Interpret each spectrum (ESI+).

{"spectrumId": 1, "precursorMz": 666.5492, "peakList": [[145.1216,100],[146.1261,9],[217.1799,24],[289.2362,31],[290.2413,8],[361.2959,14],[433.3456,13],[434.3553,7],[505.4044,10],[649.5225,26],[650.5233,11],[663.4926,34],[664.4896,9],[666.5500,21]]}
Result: Losses from the precursor: NH3 to 649.5225. Likely formula C36H72O9 ([M+NH4]+, ion C36H76NO9+). (p = 0.80). tR 8.2 min.
Chance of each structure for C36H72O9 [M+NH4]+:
- 1,6,11,16,21,26,31,36,41-nonaoxacyclopentatetracontane, C1CCOCCCCOCCCCOCCCCOCCCCOCCCCOCCCCOCCCCOCCCCOC1, p=0.47
- CCC1COC(CC)COC(CC)COC(CC)COC(CC)COC(CC)COC(CC)COC(CC)COC(CC)CO1 (in silico), p=0.03
- not listed, p=0.50

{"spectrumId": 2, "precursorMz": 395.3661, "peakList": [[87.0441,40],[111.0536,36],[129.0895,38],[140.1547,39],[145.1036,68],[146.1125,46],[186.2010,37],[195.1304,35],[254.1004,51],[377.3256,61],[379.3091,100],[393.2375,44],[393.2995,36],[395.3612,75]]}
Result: Fragments with one fitting formula: 87.0441 C4H7O2+. Formula: undetermined. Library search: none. tR 9.5 min.

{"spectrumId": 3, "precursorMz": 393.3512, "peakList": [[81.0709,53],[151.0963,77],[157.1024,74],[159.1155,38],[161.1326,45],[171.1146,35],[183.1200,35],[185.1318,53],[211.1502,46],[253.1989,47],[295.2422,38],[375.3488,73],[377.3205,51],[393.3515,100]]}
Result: Fragments with one fitting formula: 161.1326 C12H17+, 81.0709 C6H9+. Formula: undetermined. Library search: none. tR 8.4 min.

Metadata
Listed for the study as a whole: Homo sapiens, environmental samples
MS platform: maXis
Preparation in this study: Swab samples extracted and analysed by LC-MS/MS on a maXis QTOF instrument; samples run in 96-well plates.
Material: house wall surface
Project: Amazon skin and environmental samples
Tags: Amazon, skin, environment
